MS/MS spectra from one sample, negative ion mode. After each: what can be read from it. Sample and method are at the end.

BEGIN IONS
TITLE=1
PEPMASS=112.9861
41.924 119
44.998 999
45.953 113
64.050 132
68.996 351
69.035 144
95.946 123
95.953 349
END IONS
The ion is C2F3O2-. Much of the strong signal is not assigned to this ion. Elutes at 25 s. Collision energy 30.

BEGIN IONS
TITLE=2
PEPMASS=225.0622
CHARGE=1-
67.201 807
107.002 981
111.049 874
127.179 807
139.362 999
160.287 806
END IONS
The ion is C7H13O8-. This scan alone may not settle the call. Much of the strong signal is not assigned to this ion. Elutes at 25 s. Collision energy 30.

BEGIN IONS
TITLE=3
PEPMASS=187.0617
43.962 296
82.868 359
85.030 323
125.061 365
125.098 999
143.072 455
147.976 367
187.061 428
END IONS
The ion is C8H11O5-. This scan alone may not settle the call. Elutes at 26 s. Collision energy 30.

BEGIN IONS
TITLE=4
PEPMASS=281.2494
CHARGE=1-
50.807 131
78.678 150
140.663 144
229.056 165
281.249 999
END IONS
The ion is C18H33O2-. This scan alone may not settle the call. Elutes at 26 s. Collision energy 30.

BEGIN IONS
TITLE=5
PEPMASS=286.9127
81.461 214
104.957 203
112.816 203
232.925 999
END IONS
Likely inorganic or metal-containing ion. This scan alone may not settle the call. Elutes at 26 s. Collision energy 30.

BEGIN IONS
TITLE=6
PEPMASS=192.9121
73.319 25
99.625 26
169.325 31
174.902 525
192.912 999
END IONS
Likely inorganic or metal-containing ion. This scan alone may not settle the call. Elutes at 26 s. Collision energy 30.

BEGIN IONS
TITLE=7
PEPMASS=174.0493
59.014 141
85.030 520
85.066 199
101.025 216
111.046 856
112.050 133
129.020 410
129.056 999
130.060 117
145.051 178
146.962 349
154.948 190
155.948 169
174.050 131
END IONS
Likely formula C7H10O5 ([M-H]-, ion C7H9O5-). What was isolated is the M+1 isotope of that ion. Elutes at 26 s. Collision energy 30.

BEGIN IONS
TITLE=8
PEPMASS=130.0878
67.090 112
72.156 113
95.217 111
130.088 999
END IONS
The ion is C6H12NO2-. This scan alone may not settle the call. Elutes at 27 s. Collision energy 30.

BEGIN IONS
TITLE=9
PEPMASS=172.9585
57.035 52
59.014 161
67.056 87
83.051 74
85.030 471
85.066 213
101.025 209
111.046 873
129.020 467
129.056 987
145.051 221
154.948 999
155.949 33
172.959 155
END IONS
Mass differences fit H2O to 154.948. Formula: undetermined. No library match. The spectrum may be mixed. Elutes at 27 s. Collision energy 30.

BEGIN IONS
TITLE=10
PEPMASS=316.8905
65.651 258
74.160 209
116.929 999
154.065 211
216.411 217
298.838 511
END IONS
Likely inorganic or metal-containing ion. This scan alone may not settle the call. Elutes at 27 s. Collision energy 30.

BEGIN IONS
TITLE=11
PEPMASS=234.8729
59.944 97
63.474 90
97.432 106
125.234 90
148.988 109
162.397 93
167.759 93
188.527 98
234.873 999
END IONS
Likely inorganic or metal-containing ion. This scan alone may not settle the call. Elutes at 28 s. Collision energy 30.

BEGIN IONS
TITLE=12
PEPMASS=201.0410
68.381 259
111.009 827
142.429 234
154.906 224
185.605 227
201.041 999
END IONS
The ion is C8H9O6-. This scan alone may not settle the call. Elutes at 28 s. Collision energy 30.

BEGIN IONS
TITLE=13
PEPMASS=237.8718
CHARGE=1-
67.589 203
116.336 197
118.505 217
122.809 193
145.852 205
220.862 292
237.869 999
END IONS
Likely inorganic or metal-containing ion. This scan alone may not settle the call. Elutes at 29 s. Collision energy 30.

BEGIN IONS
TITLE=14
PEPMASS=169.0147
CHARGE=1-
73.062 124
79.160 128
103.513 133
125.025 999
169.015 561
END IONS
The ion is C7H5O5-. Elutes at 29 s. Collision energy 30.
Annotated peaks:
  125.025 = C6H5O3- loss of CO2
  169.015 = precursor

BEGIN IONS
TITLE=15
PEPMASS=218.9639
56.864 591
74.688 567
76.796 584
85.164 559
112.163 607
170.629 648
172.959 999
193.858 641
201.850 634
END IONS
Likely inorganic or metal-containing ion. This scan alone may not settle the call. Elutes at 29 s. Collision energy 30.

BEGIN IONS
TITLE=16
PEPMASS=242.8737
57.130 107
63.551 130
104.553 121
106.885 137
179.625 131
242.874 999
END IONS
Likely inorganic or metal-containing ion. This scan alone may not settle the call. Elutes at 29 s. Collision energy 30.

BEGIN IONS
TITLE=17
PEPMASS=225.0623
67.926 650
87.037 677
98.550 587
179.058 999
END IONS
The ion is C7H13O8-. This scan alone may not settle the call. Much of the strong signal is not assigned to this ion. Elutes at 29 s. Collision energy 30.

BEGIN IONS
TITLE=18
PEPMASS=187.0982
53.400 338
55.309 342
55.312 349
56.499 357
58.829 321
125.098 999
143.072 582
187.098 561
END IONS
Likely formula C9H16O4 ([M-H]-, ion C9H15O4-). The spectrum may be mixed. Elutes at 30 s. Collision energy 30.

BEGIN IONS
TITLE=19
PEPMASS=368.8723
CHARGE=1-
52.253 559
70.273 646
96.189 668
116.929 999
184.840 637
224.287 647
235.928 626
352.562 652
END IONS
Ion formula probably C12H5Cl4O3S-. Much of the strong signal is not assigned to this ion. Elutes at 30 s. Collision energy 30.

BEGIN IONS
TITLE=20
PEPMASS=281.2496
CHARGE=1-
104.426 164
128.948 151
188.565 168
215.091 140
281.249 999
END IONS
The ion is C18H33O2-. This scan alone may not settle the call. Elutes at 30 s. Collision energy 30.

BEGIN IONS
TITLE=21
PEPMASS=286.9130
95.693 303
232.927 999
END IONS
Likely inorganic or metal-containing ion. This scan alone may not settle the call. Elutes at 31 s. Collision energy 30.

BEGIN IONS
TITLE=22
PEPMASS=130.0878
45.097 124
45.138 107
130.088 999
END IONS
The ion is C6H12NO2-. This scan alone may not settle the call. Elutes at 31 s. Collision energy 30.

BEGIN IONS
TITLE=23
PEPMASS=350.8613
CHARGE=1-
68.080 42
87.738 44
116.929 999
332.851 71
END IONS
Likely inorganic or metal-containing ion. This scan alone may not settle the call. Elutes at 31 s. Collision energy 30.

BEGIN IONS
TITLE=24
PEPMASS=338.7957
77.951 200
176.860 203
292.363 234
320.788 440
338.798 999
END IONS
Likely inorganic or metal-containing ion. Elutes at 31 s. Collision energy 30.

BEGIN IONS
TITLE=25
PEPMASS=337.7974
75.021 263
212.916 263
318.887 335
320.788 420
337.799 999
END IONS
Likely inorganic or metal-containing ion. Elutes at 32 s. Collision energy 30.

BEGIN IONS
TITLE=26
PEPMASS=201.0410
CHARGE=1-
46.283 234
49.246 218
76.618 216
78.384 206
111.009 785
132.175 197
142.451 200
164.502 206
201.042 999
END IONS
The ion is C8H9O6-. This scan alone may not settle the call. Elutes at 33 s. Collision energy 30.

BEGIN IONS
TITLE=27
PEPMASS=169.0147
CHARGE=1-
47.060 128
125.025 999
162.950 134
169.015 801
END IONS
Likely formula C7H6O5 ([M-H]-, ion C7H5O5-). Elutes at 33 s. Collision energy 30.
Candidates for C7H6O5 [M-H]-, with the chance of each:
  Phloroglucinol carboxylic acid, O=C(O)c1c(O)cc(O)cc1O (30%)
  Gallic acid, O=C(O)c1cc(O)c(O)c(O)c1 (10%)
  not listed (60%)
Annotated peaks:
  125.025 = C6H5O3- loss of CO2
  169.015 = precursor

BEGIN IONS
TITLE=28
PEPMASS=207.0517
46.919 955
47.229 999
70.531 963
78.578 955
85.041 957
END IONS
The ion is C7H11O7-. This scan alone may not settle the call. Much of the strong signal is not assigned to this ion. Elutes at 33 s. Collision energy 30.

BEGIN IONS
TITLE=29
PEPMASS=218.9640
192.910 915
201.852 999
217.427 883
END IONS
Likely inorganic or metal-containing ion. This scan alone may not settle the call. Elutes at 33 s. Collision energy 30.

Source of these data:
MS platform: Thermo Orbitrap Exploris 120
Sample metadata: group: thermophile; strain: isolate DR1; method: negative ion mode; treatment: thermophilic isolate inoculated, 55 C for 48 hours; material: sterilized milk culture; chromatography: Reversed phase; ACQUITY UPLC HSS T3 (150 x 2.1mm,1.8um)
Study: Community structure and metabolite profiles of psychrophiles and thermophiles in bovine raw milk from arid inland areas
